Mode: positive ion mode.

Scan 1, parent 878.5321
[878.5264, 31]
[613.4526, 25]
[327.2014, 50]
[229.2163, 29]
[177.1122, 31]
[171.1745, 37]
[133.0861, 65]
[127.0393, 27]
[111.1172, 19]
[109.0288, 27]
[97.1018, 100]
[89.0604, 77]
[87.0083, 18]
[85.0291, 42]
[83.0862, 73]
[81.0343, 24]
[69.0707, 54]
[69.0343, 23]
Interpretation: Small ions: 171.1745 C11H23O+, 133.0861 C6H13O3+, 127.0393 C6H7O3+, 111.1172 C8H15+, 109.0288 C6H5O2+, 97.1018 C7H13+, 89.0604 C4H9O2+, 87.0083 C3H3O3+, 85.0291 C4H5O2+, 83.0862 C6H11+. Often a marker: 133.0861 (polyethylene glycol unit), 89.0604 (polyethylene glycol unit); isomers are possible. Formula: undetermined. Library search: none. CE 27.5.

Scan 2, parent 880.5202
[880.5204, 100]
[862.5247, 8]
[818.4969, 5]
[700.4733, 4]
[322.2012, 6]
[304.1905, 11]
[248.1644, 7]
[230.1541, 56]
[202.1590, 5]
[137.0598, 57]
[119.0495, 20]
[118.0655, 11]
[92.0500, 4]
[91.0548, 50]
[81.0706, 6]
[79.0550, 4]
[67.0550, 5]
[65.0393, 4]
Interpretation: Small ions: 118.0655 C8H8N+, 92.0500 C6H6N+, 91.0548 C7H7+, 81.0706 C6H9+, 79.0550 C6H7+. Often a marker: 91.0548 (benzyl or tropylium); isomers are possible. Formula: undetermined. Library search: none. CE 27.5.

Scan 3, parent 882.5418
[523.3995, 100] C31H55O6+
[313.2736, 95] C19H37O3+
[285.1696, 94] C15H25O5+
[267.1592, 82] C15H23O4+
[165.1276, 24] C11H17O+
[147.1169, 58] C11H15+
[123.1171, 27] C9H15+
[121.1014, 14] C9H13+
[119.0858, 18] C9H11+
[105.0703, 25] C8H9+
[95.0861, 27] C7H11+
[91.0548, 14] C7H7+
[85.0291, 12] C4H5O2+
[83.0862, 13] C6H11+
[81.0706, 64] C6H9+
[71.0863, 20] C5H11+
[69.0707, 13] C5H9+
[67.0551, 22] C5H7+
Interpretation: C43H80NO17+; most likely C43H76O17 as [M+NH4]+. No structure assigned. (p = 0.81). CE 27.5.

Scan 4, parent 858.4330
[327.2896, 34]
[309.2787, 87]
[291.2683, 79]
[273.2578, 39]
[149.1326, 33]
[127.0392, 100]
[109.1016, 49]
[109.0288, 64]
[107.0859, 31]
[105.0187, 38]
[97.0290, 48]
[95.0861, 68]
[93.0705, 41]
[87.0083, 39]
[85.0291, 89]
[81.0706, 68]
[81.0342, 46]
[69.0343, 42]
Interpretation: Small ions: 149.1326 C11H17+, 127.0392 C6H7O3+, 109.1016 C8H13+, 109.0288 C6H5O2+, 107.0859 C8H11+, 105.0187 C3H5O4+, 97.0290 C5H5O2+, 95.0861 C7H11+, 93.0705 C7H9+, 87.0083 C3H3O3+, 85.0291 C4H5O2+, 81.0706 C6H9+, 81.0342 C5H5O+. Formula: undetermined. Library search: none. CE 27.5.

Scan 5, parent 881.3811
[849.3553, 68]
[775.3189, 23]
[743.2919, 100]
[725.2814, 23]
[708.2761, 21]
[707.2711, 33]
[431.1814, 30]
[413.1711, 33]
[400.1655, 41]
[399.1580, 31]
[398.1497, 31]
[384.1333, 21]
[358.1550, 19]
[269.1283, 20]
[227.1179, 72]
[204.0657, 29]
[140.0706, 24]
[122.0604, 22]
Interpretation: Precursor loses CH4O to 849.3553. Small ions: 140.0706 C7H10NO2+, 122.0604 C7H8NO+. Formula: undetermined. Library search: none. CE 27.5.

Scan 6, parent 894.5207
[876.5089, 44] C47H74NO14+ loss of H2O
[858.4988, 100] C47H72NO13+ loss of 2 H2O
[814.4730, 72] C45H68NO12+ loss of C2H8O3
[696.4468, 31] C41H62NO8+
[652.4207, 62] C39H58NO7+
[394.2220, 18] C21H32NO6+
[320.1857, 35] C18H26NO4+
[302.1749, 47] C18H24NO3+
[274.1802, 32] C17H24NO2+
[177.0786, 37] C10H11NO2+•
[164.0706, 26] C9H10NO2+
[105.0703, 18] C8H9+
[95.0861, 14] C7H11+
[93.0704, 21] C7H9+
[91.0548, 25] C7H7+
[81.0706, 20] C6H9+
[79.0549, 23] C6H7+
[67.0551, 21] C5H7+
Interpretation: Ion formula probably C47H76NO15+. (p = 0.71). CE 27.5.

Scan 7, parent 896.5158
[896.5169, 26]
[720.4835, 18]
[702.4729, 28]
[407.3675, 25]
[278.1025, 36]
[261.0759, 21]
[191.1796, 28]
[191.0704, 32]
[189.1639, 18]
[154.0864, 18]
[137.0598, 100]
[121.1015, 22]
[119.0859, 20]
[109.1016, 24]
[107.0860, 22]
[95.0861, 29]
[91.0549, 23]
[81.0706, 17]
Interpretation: Precursor loses C6H8O6 to 720.4835. Small ions: 154.0864 C8H12NO2+, 121.1015 C9H13+, 119.0859 C9H11+, 109.1016 C8H13+, 107.0860 C8H11+, 95.0861 C7H11+, 91.0549 C7H7+, 81.0706 C6H9+. Often a marker: 91.0549 (benzyl or tropylium); isomers are possible. Formula: undetermined. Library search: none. CE 27.5.

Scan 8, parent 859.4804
[859.4802, 100] C45H72NaO14+ precursor
[551.2824, 5] C27H44NaO10+
[549.2682, 6]
[243.0840, 4] C9H16NaO6+
[107.0860, 2] C8H11+
[105.0701, 3] C8H9+
[97.0290, 4] C5H5O2+
[95.0860, 2] C7H11+
[93.0704, 3] C7H9+
[91.0548, 4] C7H7+
[85.0291, 3] C4H5O2+
[81.0706, 6] C6H9+
[79.0550, 4] C6H7+
[73.0292, 3] C3H5O2+
[69.0706, 3] C5H9+
[69.0344, 3] C4H5O+
[67.0550, 5] C5H7+
[61.0293, 3] C2H5O2+
Interpretation: Ion formula probably C45H72NaO14+. (p = 0.65). CE 27.5.

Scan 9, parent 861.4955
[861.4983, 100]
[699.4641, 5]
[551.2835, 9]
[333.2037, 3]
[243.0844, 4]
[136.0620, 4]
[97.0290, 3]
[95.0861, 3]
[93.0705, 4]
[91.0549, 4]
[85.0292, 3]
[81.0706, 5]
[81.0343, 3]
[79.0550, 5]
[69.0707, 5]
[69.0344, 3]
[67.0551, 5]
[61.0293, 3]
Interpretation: Small ions: 136.0620 C5H6N5+, 97.0290 C5H5O2+, 95.0861 C7H11+, 93.0705 C7H9+, 91.0549 C7H7+, 85.0292 C4H5O2+, 81.0706 C6H9+. Often a marker: 136.0620 (protonated adenine), 91.0549 (benzyl or tropylium); isomers are possible. Formula: undetermined. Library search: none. CE 27.5.

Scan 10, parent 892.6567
[892.6638, 15] C44H94NO16+ precursor
[547.3321, 11] C24H51O13+
[271.2634, 35] C17H35O2+
[221.1386, 8] C10H21O5+
[213.2215, 31] C14H29O+
[177.1123, 31] C8H17O4+
[175.0971, 6] C8H15O4+
[155.1794, 14] C11H23+
[133.0861, 71] C6H13O3+
[131.0705, 6] C6H11O3+
[117.0914, 19] C6H13O2+
[113.1328, 7] C8H17+
[99.1174, 19] C7H15+
[97.1016, 5] C7H13+
[89.0604, 87] C4H9O2+
[87.0447, 18] C4H7O2+
[85.1019, 95] C6H13+
[71.0864, 100] C5H11+
Interpretation: C44H94NO16+; most likely C44H90O16 as [M+NH4]+. No structure assigned. (p = 0.85). CE 27.5.
Structure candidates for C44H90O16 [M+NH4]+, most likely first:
  CCCCCCCCCCOCC(C)OCC(C)OCC(C)OCC(C)OCCOCCOCCOCCOCCOCCOCCOCCOCCOCCOCCO (in silico), p=0.21
  other, p=0.79

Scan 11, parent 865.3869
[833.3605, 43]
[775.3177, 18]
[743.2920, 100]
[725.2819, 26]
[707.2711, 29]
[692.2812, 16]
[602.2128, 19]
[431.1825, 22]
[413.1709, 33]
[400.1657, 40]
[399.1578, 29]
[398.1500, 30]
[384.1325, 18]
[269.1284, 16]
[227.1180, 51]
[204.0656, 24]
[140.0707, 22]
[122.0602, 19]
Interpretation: Precursor loses CH4O to 833.3605. Small ions: 140.0707 C7H10NO2+, 122.0602 C7H8NO+. Formula: undetermined. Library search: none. CE 27.5.

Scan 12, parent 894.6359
[894.6425, 7] C43H92NO17+ precursor
[679.4069, 4]
[243.2316, 4] C15H31O2+
[221.1382, 8] C10H21O5+
[199.2056, 5] C13H27O+
[177.1123, 29] C8H17O4+
[175.0966, 6] C8H15O4+
[133.0861, 76] C6H13O3+
[131.0706, 8] C6H11O3+
[117.0914, 8] C6H13O2+
[103.0760, 7] C5H11O2+
[89.0603, 100] C4H9O2+
[87.0447, 24] C4H7O2+
[85.1019, 35] C6H13+
[73.0656, 6] C4H9O+
[71.0863, 38] C5H11+
Interpretation: [M+NH4]+ of C43H88O17; a weak lead is CCCCCCCCCCCOCCOCCOCCOCCOCCOCCOCCOCCOCCOCCOCCOCCOCCOCCOCCOCCO or something close to it. Class: Organooxygen compounds. (p = 0.68). CE 27.5.
Structure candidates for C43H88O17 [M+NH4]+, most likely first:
  CCCCCCCCCCCOCCOCCOCCOCCOCCOCCOCCOCCOCCOCCOCCOCCOCCOCCOCCOCCO, p=0.68
  other, p=0.32

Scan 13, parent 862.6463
[862.6452, 14] C43H92NO15+ precursor
[459.2796, 10] C20H43O11+
[271.2633, 36] C17H35O2+
[221.1389, 4] C10H21O5+
[213.2213, 34] C14H29O+
[177.1124, 17] C8H17O4+
[155.1794, 15] C11H23+
[133.0860, 35] C6H13O3+
[117.0915, 25] C6H13O2+
[113.1329, 5] C8H17+
[101.0966, 6] C6H13O+
[99.1173, 16] C7H15+
[97.1016, 4] C7H13+
[89.0603, 47] C4H9O2+
[87.0447, 9] C4H7O2+
[85.1018, 81] C6H13+
[71.0863, 100] C5H11+
Interpretation: C43H92NO15+; most likely C43H88O15 as [M+NH4]+. No structure assigned. (p = 0.75). CE 27.5.
Structure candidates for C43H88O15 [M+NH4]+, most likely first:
  CCCCCCCCCCCCOCC(C)OCC(C)OCC(C)OCCOCCOCCOCCOCCOCCOCCOCCOCCOCCOCCO (in silico), p=0.15
  other, p=0.85

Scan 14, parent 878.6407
[878.6425, 12] C43H92NO16+ precursor
[591.3602, 9] C26H55O14+
[271.2631, 8] C17H35O2+
[221.1386, 8] C10H21O5+
[213.2215, 20] C14H29O+
[177.1122, 36] C8H17O4+
[175.0965, 5] C8H15O4+
[155.1796, 11] C11H23+
[133.0860, 83] C6H13O3+
[131.0705, 8] C6H11O3+
[117.0914, 10] C6H13O2+
[99.1173, 14] C7H15+
[89.0603, 100] C4H9O2+
[87.0447, 24] C4H7O2+
[85.1018, 70] C6H13+
[71.0863, 81] C5H11+
Interpretation: [M+NH4]+ of C43H88O16; a weak lead is CCCCCCCCCCCCCOCCOCCOCCOCCOCCOCCOCCOCCOCCOCCOCCOCCOCCOCCOCCO or something close to it. (p = 0.51). CE 27.5.
Structure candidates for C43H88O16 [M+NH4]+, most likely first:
  CCCCCCCCCCCCCOCCOCCOCCOCCOCCOCCOCCOCCOCCOCCOCCOCCOCCOCCOCCO, p=0.28
  CC(C)CCCCCCCCCCOCCOCCOCCOCCOCCOCCOCCOCCOCCOCCOCCOCCOCCOCCOCCO, p=0.07
  other, p=0.65

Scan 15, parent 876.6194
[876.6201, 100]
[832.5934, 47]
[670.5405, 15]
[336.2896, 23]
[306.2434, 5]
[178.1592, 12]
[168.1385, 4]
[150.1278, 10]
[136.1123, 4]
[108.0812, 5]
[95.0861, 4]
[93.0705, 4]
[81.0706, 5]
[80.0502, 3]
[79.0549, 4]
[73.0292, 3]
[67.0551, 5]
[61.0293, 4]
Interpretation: Small ions: 168.1385 C10H18NO+, 150.1278 C10H16N+, 136.1123 C9H14N+, 108.0812 C7H10N+, 95.0861 C7H11+, 93.0705 C7H9+, 81.0706 C6H9+, 80.0502 C5H6N+, 79.0549 C6H7+. Formula: undetermined. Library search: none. CE 27.5.

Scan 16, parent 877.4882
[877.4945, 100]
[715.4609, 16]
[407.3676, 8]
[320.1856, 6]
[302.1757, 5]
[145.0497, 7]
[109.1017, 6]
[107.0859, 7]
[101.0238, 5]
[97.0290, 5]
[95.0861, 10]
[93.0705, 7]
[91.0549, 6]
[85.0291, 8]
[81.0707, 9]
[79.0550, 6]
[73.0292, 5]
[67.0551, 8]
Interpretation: Small ions: 145.0497 C6H9O4+, 109.1017 C8H13+, 107.0859 C8H11+, 101.0238 C4H5O3+, 97.0290 C5H5O2+, 95.0861 C7H11+, 93.0705 C7H9+, 91.0549 C7H7+, 85.0291 C4H5O2+, 79.0550 C6H7+. Often a marker: 91.0549 (benzyl or tropylium); isomers are possible. Formula: undetermined. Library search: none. CE 27.5.

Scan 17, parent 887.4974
[887.4974, 100] C43H76NaO17+ precursor
[725.4473, 2]
[659.3619, 4]
[631.2562, 7] C27H44NaO15+
[497.3087, 4] C25H46NaO8+
[469.2046, 12] C21H34NaO10+
[405.1362, 3] C15H26NaO11+
[365.1056, 2] C12H22NaO11+
[347.0952, 4] C12H20NaO10+
[147.1169, 2] C11H15+
[127.0391, 2] C6H7O3+
[97.0290, 4] C5H5O2+
[95.0861, 1] C7H11+
[91.0396, 3] C3H7O3+
[85.0291, 4] C4H5O2+
[81.0706, 3] C6H9+
[73.0292, 3] C3H5O2+
[69.0344, 2] C4H5O+
Interpretation: C43H76NaO17+; most likely C43H76O17 as [M+Na]+. No structure assigned. (p = 0.75). CE 27.5.

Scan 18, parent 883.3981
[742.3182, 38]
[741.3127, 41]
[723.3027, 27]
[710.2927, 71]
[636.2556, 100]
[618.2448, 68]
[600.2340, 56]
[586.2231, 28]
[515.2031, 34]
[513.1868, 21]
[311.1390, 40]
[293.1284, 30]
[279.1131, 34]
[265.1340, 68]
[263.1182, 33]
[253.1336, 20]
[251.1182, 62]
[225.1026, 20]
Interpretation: Formula: undetermined. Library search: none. CE 27.5.

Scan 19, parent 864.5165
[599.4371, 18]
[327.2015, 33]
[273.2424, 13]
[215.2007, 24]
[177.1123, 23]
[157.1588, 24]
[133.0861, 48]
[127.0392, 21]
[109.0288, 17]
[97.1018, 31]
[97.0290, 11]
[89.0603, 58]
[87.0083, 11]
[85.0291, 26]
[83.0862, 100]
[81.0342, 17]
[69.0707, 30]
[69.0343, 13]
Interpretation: Small ions: 157.1588 C10H21O+, 133.0861 C6H13O3+, 127.0392 C6H7O3+, 109.0288 C6H5O2+, 97.1018 C7H13+, 97.0290 C5H5O2+, 89.0603 C4H9O2+, 87.0083 C3H3O3+, 85.0291 C4H5O2+, 83.0862 C6H11+, 81.0342 C5H5O+. Often a marker: 133.0861 (polyethylene glycol unit), 89.0603 (polyethylene glycol unit); isomers are possible. Formula: undetermined. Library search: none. CE 27.5.

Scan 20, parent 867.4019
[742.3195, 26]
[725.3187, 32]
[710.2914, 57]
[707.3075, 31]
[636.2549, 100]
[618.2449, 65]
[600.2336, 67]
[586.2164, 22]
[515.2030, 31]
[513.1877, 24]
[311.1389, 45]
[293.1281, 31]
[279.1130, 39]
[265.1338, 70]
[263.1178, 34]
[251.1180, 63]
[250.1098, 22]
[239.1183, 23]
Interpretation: Formula: undetermined. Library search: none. CE 27.5.

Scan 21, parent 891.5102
[407.3673, 100] C30H47+
[217.1953, 33] C16H25+
[203.1797, 29] C15H23+
[191.1795, 45] C14H23+
[189.1638, 47] C14H21+
[145.0497, 84] C6H9O4+
[135.1170, 30] C10H15+
[133.1014, 32] C10H13+
[127.0392, 28] C6H7O3+
[121.1014, 38] C9H13+
[119.0859, 35] C9H11+
[109.1016, 49] C8H13+
[107.0860, 41] C8H11+
[101.0238, 41] C4H5O3+
[95.0861, 68] C7H11+
[85.0291, 100] C4H5O2+
[81.0706, 30] C6H9+
[71.0499, 63] C4H7O+
Interpretation: [M+H-2H2O]+ of C48H78O17; probably CC1OC(OC2C(OC3C(OC4CCC5(C)C(CCC6(C)C5CC=C5C7CC(C)(C)CC(O)C7(C)CCC56C)C4(C)C)OC(C(=O)O)C(O)C3O)OC(CO)C(O)C2O)C(O)C(O)C1O or a near isomer. (p = 0.75). CE 27.5.

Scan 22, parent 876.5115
[876.5080, 10] C47H74NO14+ precursor
[858.4996, 100] C47H72NO13+ loss of H2O
[696.4473, 89] C41H62NO8+
[161.0599, 8] C10H9O2+
[137.0598, 21] C8H9O2+
[133.1013, 11] C10H13+
[131.0858, 10] C10H11+
[121.1015, 8] C9H13+
[119.0859, 13] C9H11+
[107.0860, 11] C8H11+
[105.0703, 21] C8H9+
[95.0861, 11] C7H11+
[93.0704, 20] C7H9+
[91.0548, 27] C7H7+
[81.0706, 17] C6H9+
[81.0342, 17] C5H5O+
[79.0550, 20] C6H7+
[67.0551, 18] C5H7+
Interpretation: Ion formula probably C47H74NO14+. (p = 0.63). CE 27.5.

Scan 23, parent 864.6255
[864.6362, 12] C42H90NO16+ precursor
[591.3600, 11] C26H55O14+
[257.2476, 10] C16H33O2+
[221.1383, 8] C10H21O5+
[199.2059, 22] C13H27O+
[177.1123, 38] C8H17O4+
[175.0964, 7] C8H15O4+
[141.1638, 12] C10H21+
[133.0860, 82] C6H13O3+
[131.0704, 7] C6H11O3+
[117.0914, 8] C6H13O2+
[99.1173, 9] C7H15+
[89.0603, 100] C4H9O2+
[87.0447, 21] C4H7O2+
[85.1018, 81] C6H13+
[71.0863, 85] C5H11+
Interpretation: C42H90NO16+; most likely C42H86O16 as [M+NH4]+. No structure assigned. (p = 0.90). CE 27.5.
Structure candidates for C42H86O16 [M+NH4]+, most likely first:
  CCCCCCCCCCCCOCCOCCOCCOCCOCCOCCOCCOCCOCCOCCOCCOCCOCCOCCOCCO, p=0.30
  other, p=0.70

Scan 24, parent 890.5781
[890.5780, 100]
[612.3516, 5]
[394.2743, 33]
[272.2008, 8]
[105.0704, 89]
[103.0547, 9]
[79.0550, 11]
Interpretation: Small ions: 105.0704 C8H9+, 103.0547 C8H7+, 79.0550 C6H7+. Formula: undetermined. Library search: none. CE 27.5.

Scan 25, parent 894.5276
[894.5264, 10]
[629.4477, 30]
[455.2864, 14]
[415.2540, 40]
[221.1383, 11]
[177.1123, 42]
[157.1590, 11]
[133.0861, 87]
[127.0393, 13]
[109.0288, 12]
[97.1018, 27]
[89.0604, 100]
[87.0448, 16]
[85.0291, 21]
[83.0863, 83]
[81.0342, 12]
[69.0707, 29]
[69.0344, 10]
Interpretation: Small ions: 157.1590 C10H21O+, 133.0861 C6H13O3+, 127.0393 C6H7O3+, 109.0288 C6H5O2+, 97.1018 C7H13+, 89.0604 C4H9O2+, 87.0448 C4H7O2+, 85.0291 C4H5O2+, 83.0863 C6H11+, 81.0342 C5H5O+. Often a marker: 133.0861 (polyethylene glycol unit), 89.0604 (polyethylene glycol unit); isomers are possible. Formula: undetermined. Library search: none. CE 27.5.

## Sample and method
Study organism: Erythrina variegata
Instrument: Q Exactive
Title: Reference metabolome of Erythrina variegata, several tissues, redundant spectra removed
